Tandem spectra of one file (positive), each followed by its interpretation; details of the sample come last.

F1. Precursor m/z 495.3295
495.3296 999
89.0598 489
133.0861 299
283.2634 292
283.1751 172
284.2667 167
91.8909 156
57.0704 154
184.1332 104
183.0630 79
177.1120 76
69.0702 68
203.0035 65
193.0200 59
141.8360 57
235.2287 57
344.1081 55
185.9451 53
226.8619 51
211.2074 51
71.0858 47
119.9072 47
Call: Best ion formula, uncertain: C26H48NaO7+. Retention time: 403 s.
Assigned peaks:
- m/z 495.3296 C26H48NaO7+ (precursor)
- m/z 283.2634 C18H35O2+
- m/z 283.1751 C12H27O7+
- m/z 183.0630 C7H12NaO4+
- m/z 71.0858 C5H11+
- m/z 69.0702 C5H9+
- m/z 57.0704 C4H9+

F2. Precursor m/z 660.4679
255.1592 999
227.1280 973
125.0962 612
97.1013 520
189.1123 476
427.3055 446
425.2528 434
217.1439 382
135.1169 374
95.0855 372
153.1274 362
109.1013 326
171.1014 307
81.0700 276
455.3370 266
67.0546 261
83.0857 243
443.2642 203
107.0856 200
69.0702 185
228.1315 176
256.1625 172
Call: Best ion formula, uncertain: C35H66NO10+. (p = 0.53). Retention time: 403 s.
Assigned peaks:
- m/z 455.3370 C26H47O6+
- m/z 443.2642 C23H39O8+
- m/z 427.3055 C24H43O6+
- m/z 255.1592 C14H23O4+
- m/z 227.1280 C12H19O4+
- m/z 217.1439 C11H21O4+
- m/z 189.1123 C9H17O4+
- m/z 171.1014 C9H15O3+
- m/z 153.1274 C10H17O+
- m/z 135.1169 C10H15+
- m/z 125.0962 C8H13O+
- m/z 109.1013 C8H13+
- m/z 107.0856 C8H11+
- m/z 97.1013 C7H13+
- m/z 95.0855 C7H11+
- m/z 83.0857 C6H11+
- m/z 81.0700 C6H9+
- m/z 69.0702 C5H9+
- m/z 67.0546 C5H7+

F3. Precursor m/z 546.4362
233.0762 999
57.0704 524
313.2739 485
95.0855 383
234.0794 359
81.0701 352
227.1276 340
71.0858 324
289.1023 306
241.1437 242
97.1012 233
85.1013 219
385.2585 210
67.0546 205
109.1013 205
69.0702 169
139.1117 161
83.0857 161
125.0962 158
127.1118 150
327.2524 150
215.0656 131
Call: Best ion formula, uncertain: C28H61NNaO7+. Another ion of the same compound would help confirm this. (p = 0.51). Retention time: 411 s.
Assigned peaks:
- m/z 241.1437 C13H21O4+
- m/z 227.1276 C12H19O4+
- m/z 139.1117 C9H15O+
- m/z 127.1118 C8H15O+
- m/z 125.0962 C8H13O+
- m/z 109.1013 C8H13+
- m/z 97.1012 C7H13+
- m/z 95.0855 C7H11+
- m/z 85.1013 C6H13+
- m/z 83.0857 C6H11+
- m/z 81.0701 C6H9+
- m/z 71.0858 C5H11+
- m/z 69.0702 C5H9+
- m/z 67.0546 C5H7+
- m/z 57.0704 C4H9+

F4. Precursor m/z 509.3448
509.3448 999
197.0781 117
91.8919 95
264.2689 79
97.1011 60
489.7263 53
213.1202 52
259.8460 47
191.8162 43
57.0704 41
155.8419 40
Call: Best ion formula, uncertain: C27H50NaO7+. This scan alone may not settle the call. Retention time: 413 s.

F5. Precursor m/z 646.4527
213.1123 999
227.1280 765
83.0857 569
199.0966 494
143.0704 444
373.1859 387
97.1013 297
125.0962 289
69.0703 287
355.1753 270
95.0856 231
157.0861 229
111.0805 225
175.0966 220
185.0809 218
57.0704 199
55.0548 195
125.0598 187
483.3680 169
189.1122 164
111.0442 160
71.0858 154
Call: Best ion formula, uncertain: C34H64NO10+. Retention time: 417 s.
Assigned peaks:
- m/z 483.3680 C28H51O6+
- m/z 373.1859 C18H29O8+
- m/z 355.1753 C18H27O7+
- m/z 227.1280 C12H19O4+
- m/z 213.1123 C11H17O4+
- m/z 199.0966 C10H15O4+
- m/z 189.1122 C9H17O4+
- m/z 185.0809 C9H13O4+
- m/z 175.0966 C8H15O4+
- m/z 157.0861 C8H13O3+
- m/z 143.0704 C7H11O3+
- m/z 125.0962 C8H13O+
- m/z 125.0598 C7H9O2+
- m/z 111.0805 C7H11O+
- m/z 111.0442 C6H7O2+
- m/z 97.1013 C7H13+
- m/z 95.0856 C7H11+
- m/z 83.0857 C6H11+
- m/z 71.0858 C5H11+
- m/z 69.0703 C5H9+
- m/z 57.0704 C4H9+
- m/z 55.0548 C4H7+

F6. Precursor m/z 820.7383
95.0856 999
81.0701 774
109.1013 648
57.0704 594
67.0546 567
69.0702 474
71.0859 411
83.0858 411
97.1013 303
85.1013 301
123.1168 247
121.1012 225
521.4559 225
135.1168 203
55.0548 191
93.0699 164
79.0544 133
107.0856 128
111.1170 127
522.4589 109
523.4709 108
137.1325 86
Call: Ion C51H98NO6+, likely [M+NH4]+ of C51H94O6; structure open. (p = 0.78). Retention time: 419 s.
Assigned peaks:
- m/z 523.4709 C33H63O4+
- m/z 521.4559 C33H61O4+
- m/z 137.1325 C10H17+
- m/z 135.1168 C10H15+
- m/z 123.1168 C9H15+
- m/z 121.1012 C9H13+
- m/z 111.1170 C8H15+
- m/z 109.1013 C8H13+
- m/z 107.0856 C8H11+
- m/z 97.1013 C7H13+
- m/z 95.0856 C7H11+
- m/z 93.0699 C7H9+
- m/z 85.1013 C6H13+
- m/z 83.0858 C6H11+
- m/z 81.0701 C6H9+
- m/z 79.0544 C6H7+
- m/z 71.0859 C5H11+
- m/z 69.0702 C5H9+
- m/z 67.0546 C5H7+
- m/z 57.0704 C4H9+
- m/z 55.0548 C4H7+

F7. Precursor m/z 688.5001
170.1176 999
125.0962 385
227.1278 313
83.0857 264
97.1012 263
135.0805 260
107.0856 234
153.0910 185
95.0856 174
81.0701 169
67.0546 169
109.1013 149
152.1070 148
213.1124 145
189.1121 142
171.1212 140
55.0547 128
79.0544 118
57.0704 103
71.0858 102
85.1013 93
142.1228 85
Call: Ion formula C37H70NO10+; adduct and structure open. Class: Glycerolipids. This scan alone may not settle the call. (p = 0.91). Retention time: 420 s.
Assigned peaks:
- m/z 227.1278 C12H19O4+
- m/z 213.1124 C11H17O4+
- m/z 189.1121 C9H17O4+
- m/z 170.1176 C9H16NO2+
- m/z 153.0910 C9H13O2+
- m/z 152.1070 C9H14NO+
- m/z 135.0805 C9H11O+
- m/z 125.0962 C8H13O+
- m/z 109.1013 C8H13+
- m/z 107.0856 C8H11+
- m/z 97.1012 C7H13+
- m/z 95.0856 C7H11+
- m/z 85.1013 C6H13+
- m/z 83.0857 C6H11+
- m/z 81.0701 C6H9+
- m/z 79.0544 C6H7+
- m/z 71.0858 C5H11+
- m/z 67.0546 C5H7+
- m/z 57.0704 C4H9+
- m/z 55.0547 C4H7+

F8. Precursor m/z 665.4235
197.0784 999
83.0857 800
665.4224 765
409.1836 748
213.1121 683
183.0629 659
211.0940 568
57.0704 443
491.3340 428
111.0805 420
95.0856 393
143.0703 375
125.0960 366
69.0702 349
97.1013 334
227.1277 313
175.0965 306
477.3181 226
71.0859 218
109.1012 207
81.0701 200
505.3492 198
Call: Best ion formula, uncertain: C35H62NaO10+. Retention time: 421 s.
Assigned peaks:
- m/z 665.4224 C35H62NaO10+ (precursor)
- m/z 505.3492 C28H50NaO6+
- m/z 491.3340 C27H48NaO6+
- m/z 477.3181 C26H46NaO6+
- m/z 409.1836 C19H30NaO8+
- m/z 227.1277 C12H19O4+
- m/z 213.1121 C11H17O4+
- m/z 211.0940 C9H16NaO4+
- m/z 197.0784 C8H14NaO4+
- m/z 183.0629 C7H12NaO4+
- m/z 175.0965 C8H15O4+
- m/z 143.0703 C7H11O3+
- m/z 125.0960 C8H13O+
- m/z 111.0805 C7H11O+
- m/z 109.1012 C8H13+
- m/z 97.1013 C7H13+
- m/z 95.0856 C7H11+
- m/z 83.0857 C6H11+
- m/z 81.0701 C6H9+
- m/z 71.0859 C5H11+
- m/z 69.0702 C5H9+
- m/z 57.0704 C4H9+

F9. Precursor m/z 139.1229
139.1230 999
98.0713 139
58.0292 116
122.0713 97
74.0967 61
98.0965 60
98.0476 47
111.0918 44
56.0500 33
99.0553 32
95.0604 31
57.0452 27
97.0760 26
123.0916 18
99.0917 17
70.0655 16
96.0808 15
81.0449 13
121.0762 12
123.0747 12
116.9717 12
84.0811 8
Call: Best ion formula, uncertain: C8H15N2+. This scan alone may not settle the call. Retention time: 422 s.

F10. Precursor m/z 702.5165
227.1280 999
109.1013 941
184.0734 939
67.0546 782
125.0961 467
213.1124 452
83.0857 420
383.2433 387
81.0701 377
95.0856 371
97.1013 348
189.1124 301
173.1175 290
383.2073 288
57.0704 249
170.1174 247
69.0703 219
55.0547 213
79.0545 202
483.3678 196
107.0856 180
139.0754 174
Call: Low-mass fragments fit 173.1175 C9H17O3+, 170.1174 C9H16NO2+, 125.0961 C8H13O+, 109.1013 C8H13+, 107.0856 C8H11+, 97.1013 C7H13+, 95.0856 C7H11+, 83.0857 C6H11+, 81.0701 C6H9+, 79.0545 C6H7+, 69.0703 C5H9+, 67.0546 C5H7+, 57.0704 C4H9+, 55.0547 C4H7+. No confident formula. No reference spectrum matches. Retention time: 423 s.

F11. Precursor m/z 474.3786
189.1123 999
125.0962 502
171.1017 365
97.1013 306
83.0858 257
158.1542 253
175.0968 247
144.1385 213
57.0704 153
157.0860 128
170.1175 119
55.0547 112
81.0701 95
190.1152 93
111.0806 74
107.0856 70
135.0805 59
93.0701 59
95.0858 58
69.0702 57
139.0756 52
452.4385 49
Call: Tentative formulas, best first: C26H52NO6+ (96% of fragment height). If C26H52NO6+: fragment formulas: 189.1123 C9H17O4+, 175.0968 C8H15O4+, 171.1017 C9H15O3+, 170.1175 C9H16NO2+, 158.1542 C9H20NO+, 157.0860 C8H13O3+, 139.0756 C8H11O2+, 135.0805 C9H11O+, 125.0962 C8H13O+, 111.0806 C7H11O+, 107.0856 C8H11+, 97.1013 C7H13+, 95.0858 C7H11+, 93.0701 C7H9+, 83.0858 C6H11+, 81.0701 C6H9+, 69.0702 C5H9+, 57.0704 C4H9+, 55.0547 C4H7+. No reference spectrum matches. Retention time: 428 s.

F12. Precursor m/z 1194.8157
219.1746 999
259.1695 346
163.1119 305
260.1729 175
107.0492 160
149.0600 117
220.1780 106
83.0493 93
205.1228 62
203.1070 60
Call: [M+NH4]+ of C73H108O12, probably Antioxidant 1010, CC(C)(C)c1cc(CCC(=O)OCC(COC(=O)CCc2cc(C(C)(C)C)c(O)c(C(C)(C)C)c2)(COC(=O)CCc2cc(C(C)(C)C)c(O)c(C(C)(C)C)c2)COC(=O)CCc2cc(C(C)(C)C)c(O)c(C(C)(C)C)c2)cc(C(C)(C)C)c1O. (p = 0.73). Retention time: 429 s.
Assigned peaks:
- m/z 259.1695 C17H23O2+
- m/z 219.1746 C15H23O+ (*Cc1cc(C(C)(C)C)c(O)c(C(C)(C)C)c1)
- m/z 205.1228 C13H17O2+
- m/z 203.1070 C13H15O2+
- m/z 163.1119 C11H15O+
- m/z 149.0600 C9H9O2+
- m/z 107.0492 C7H7O+ hydroxybenzyl
- m/z 83.0493 C5H7O+
Possible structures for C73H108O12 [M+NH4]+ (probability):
- Antioxidant 1010, CC(C)(C)c1cc(CCC(=O)OCC(COC(=O)CCc2cc(C(C)(C)C)c(O)c(C(C)(C)C)c2)(COC(=O)CCc2cc(C(C)(C)C)c(O)c(C(C)(C)C)c2)COC(=O)CCc2cc(C(C)(C)C)c(O)c(C(C)(C)C)c2)cc(C(C)(C)C)c1O, p=0.73
- other, p=0.27

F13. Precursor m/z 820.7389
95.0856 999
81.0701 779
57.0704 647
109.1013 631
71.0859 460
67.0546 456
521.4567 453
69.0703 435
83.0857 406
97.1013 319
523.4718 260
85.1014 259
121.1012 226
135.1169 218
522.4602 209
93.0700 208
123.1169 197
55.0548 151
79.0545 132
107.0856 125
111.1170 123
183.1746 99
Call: Ion C51H98NO6+, likely [M+NH4]+ of C51H94O6; structure open. (p = 0.78). Retention time: 431 s.
Assigned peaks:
- m/z 523.4718 C33H63O4+
- m/z 521.4567 C33H61O4+
- m/z 183.1746 C12H23O+
- m/z 135.1169 C10H15+
- m/z 123.1169 C9H15+
- m/z 121.1012 C9H13+
- m/z 111.1170 C8H15+
- m/z 109.1013 C8H13+
- m/z 107.0856 C8H11+
- m/z 97.1013 C7H13+
- m/z 95.0856 C7H11+
- m/z 93.0700 C7H9+
- m/z 85.1014 C6H13+
- m/z 83.0857 C6H11+
- m/z 81.0701 C6H9+
- m/z 79.0545 C6H7+
- m/z 71.0859 C5H11+
- m/z 69.0703 C5H9+
- m/z 67.0546 C5H7+
- m/z 57.0704 C4H9+
- m/z 55.0548 C4H7+

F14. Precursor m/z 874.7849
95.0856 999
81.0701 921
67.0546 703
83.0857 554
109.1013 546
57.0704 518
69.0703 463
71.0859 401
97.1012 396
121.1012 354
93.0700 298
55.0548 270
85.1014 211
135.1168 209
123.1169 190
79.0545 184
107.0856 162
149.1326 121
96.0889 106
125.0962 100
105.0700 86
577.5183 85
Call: Best ion formula, uncertain: C55H104NO6+. Retention time: 431 s.
Assigned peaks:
- m/z 577.5183 C37H69O4+
- m/z 149.1326 C11H17+
- m/z 135.1168 C10H15+
- m/z 125.0962 C8H13O+
- m/z 123.1169 C9H15+
- m/z 121.1012 C9H13+
- m/z 109.1013 C8H13+
- m/z 107.0856 C8H11+
- m/z 105.0700 C8H9+
- m/z 97.1012 C7H13+
- m/z 95.0856 C7H11+
- m/z 93.0700 C7H9+
- m/z 85.1014 C6H13+
- m/z 83.0857 C6H11+
- m/z 81.0701 C6H9+
- m/z 79.0545 C6H7+
- m/z 71.0859 C5H11+
- m/z 69.0703 C5H9+
- m/z 67.0546 C5H7+
- m/z 57.0704 C4H9+
- m/z 55.0548 C4H7+

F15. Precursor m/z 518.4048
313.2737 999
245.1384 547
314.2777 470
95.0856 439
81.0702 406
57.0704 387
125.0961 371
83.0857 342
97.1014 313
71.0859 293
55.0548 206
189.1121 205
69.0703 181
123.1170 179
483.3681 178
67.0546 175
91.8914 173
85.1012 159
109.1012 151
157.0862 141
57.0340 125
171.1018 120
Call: Best ion formula, uncertain: C28H56NO7+. (p = 0.83). Retention time: 431 s.
Assigned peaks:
- m/z 483.3681 C28H51O6+ loss of H2O + NH3
- m/z 313.2737 C19H37O3+
- m/z 245.1384 C12H21O5+
- m/z 189.1121 C9H17O4+
- m/z 171.1018 C9H15O3+
- m/z 157.0862 C8H13O3+
- m/z 125.0961 C8H13O+
- m/z 123.1170 C9H15+
- m/z 109.1012 C8H13+
- m/z 97.1014 C7H13+
- m/z 95.0856 C7H11+
- m/z 85.1012 C6H13+
- m/z 83.0857 C6H11+
- m/z 81.0702 C6H9+
- m/z 71.0859 C5H11+
- m/z 69.0703 C5H9+
- m/z 67.0546 C5H7+
- m/z 57.0704 C4H9+
- m/z 57.0340 C3H5O+
- m/z 55.0548 C4H7+

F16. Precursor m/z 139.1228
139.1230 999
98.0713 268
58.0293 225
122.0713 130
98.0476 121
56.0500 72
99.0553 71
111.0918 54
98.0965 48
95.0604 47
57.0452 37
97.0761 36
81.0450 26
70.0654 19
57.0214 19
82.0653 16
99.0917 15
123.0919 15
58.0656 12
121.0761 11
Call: Best ion formula, uncertain: C8H15N2+. This scan alone may not settle the call. Retention time: 434 s.

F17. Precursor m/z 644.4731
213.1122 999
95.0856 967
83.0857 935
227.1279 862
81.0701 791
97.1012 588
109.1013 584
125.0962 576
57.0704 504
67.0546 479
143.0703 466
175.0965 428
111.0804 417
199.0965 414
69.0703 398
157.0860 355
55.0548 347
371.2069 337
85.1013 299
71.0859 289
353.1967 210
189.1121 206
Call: Best ion formula, uncertain: C35H66NO9+. Retention time: 435 s.
Assigned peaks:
- m/z 371.2069 C19H31O7+
- m/z 353.1967 C19H29O6+
- m/z 227.1279 C12H19O4+
- m/z 213.1122 C11H17O4+
- m/z 199.0965 C10H15O4+
- m/z 189.1121 C9H17O4+
- m/z 175.0965 C8H15O4+
- m/z 157.0860 C8H13O3+
- m/z 143.0703 C7H11O3+
- m/z 125.0962 C8H13O+
- m/z 111.0804 C7H11O+
- m/z 109.1013 C8H13+
- m/z 97.1012 C7H13+
- m/z 95.0856 C7H11+
- m/z 85.1013 C6H13+
- m/z 83.0857 C6H11+
- m/z 81.0701 C6H9+
- m/z 71.0859 C5H11+
- m/z 69.0703 C5H9+
- m/z 67.0546 C5H7+
- m/z 57.0704 C4H9+
- m/z 55.0548 C4H7+

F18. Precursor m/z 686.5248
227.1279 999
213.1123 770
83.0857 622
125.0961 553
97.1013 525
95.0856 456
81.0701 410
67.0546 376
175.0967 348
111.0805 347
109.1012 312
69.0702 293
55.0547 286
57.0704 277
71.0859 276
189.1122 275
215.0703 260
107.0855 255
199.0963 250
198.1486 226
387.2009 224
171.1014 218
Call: Low-mass fragments fit 171.1014 C9H15O3+, 125.0961 C8H13O+, 111.0805 C7H11O+, 109.1012 C8H13+, 107.0855 C8H11+, 97.1013 C7H13+, 95.0856 C7H11+, 83.0857 C6H11+, 81.0701 C6H9+, 71.0859 C5H11+, 69.0702 C5H9+, 67.0546 C5H7+, 57.0704 C4H9+, 55.0547 C4H7+. No confident formula. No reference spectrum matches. Retention time: 436 s.

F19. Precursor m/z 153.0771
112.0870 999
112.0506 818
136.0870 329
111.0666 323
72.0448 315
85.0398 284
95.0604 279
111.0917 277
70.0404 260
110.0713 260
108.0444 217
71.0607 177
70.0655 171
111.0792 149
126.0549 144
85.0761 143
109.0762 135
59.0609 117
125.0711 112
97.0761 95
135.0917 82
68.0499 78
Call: Best ion formula, uncertain: C6H9N4O+. (p = 0.85). Retention time: 441 s.
Assigned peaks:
- m/z 112.0506 C4H6N3O+ loss of C2H3N
- m/z 111.0666 C4H7N4+ loss of C2H2O
- m/z 110.0713 C5H8N3+ loss of HNCO
- m/z 97.0761 C5H9N2+ loss of CN2O
- m/z 95.0604 C5H7N2+ loss of CH2N2O
- m/z 85.0761 C4H9N2+ loss of C2N2O
- m/z 85.0398 C3H5N2O+ loss of C3H4N2
- m/z 72.0448 C3H6NO+ loss of C3H3N3
- m/z 71.0607 C3H7N2+ loss of C3H2N2O
- m/z 70.0655 C4H8N+ loss of C2HN3O
- m/z 68.0499 C4H6N+ loss of C2H3N3O
- m/z 59.0609 C2H7N2+ loss of C4H2N2O

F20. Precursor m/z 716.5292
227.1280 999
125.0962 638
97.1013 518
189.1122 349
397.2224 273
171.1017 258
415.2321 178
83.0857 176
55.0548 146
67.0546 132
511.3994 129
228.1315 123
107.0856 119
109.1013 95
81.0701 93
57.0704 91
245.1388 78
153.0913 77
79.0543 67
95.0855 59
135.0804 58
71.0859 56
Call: Best ion formula, uncertain: C39H74NO10+. Retention time: 445 s.
Assigned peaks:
- m/z 511.3994 C30H55O6+
- m/z 415.2321 C21H35O8+
- m/z 245.1388 C12H21O5+
- m/z 227.1280 C12H19O4+
- m/z 189.1122 C9H17O4+
- m/z 171.1017 C9H15O3+
- m/z 153.0913 C9H13O2+
- m/z 135.0804 C9H11O+
- m/z 125.0962 C8H13O+
- m/z 109.1013 C8H13+
- m/z 107.0856 C8H11+
- m/z 97.1013 C7H13+
- m/z 95.0855 C7H11+
- m/z 83.0857 C6H11+
- m/z 81.0701 C6H9+
- m/z 79.0543 C6H7+
- m/z 71.0859 C5H11+
- m/z 67.0546 C5H7+
- m/z 57.0704 C4H9+
- m/z 55.0548 C4H7+

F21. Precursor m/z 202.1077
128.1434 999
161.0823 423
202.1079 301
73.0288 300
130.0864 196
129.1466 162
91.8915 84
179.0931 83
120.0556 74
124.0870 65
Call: Ion formula C9H16NO4+; adduct and structure open. This scan alone may not settle the call. Retention time: 445 s.

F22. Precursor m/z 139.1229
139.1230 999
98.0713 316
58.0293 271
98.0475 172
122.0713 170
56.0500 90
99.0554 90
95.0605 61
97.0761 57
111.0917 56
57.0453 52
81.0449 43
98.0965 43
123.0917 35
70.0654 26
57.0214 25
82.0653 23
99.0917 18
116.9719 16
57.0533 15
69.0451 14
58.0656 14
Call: Best ion formula, uncertain: C8H15N2+. This spectrum alone may not be enough to confirm it. Retention time: 447 s.

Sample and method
Organism or sample type: Homo sapiens
Acquired on: Q Exactive
Study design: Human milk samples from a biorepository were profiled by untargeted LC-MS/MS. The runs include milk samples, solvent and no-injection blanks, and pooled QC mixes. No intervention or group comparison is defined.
Sample metadata: material: human milk
Repository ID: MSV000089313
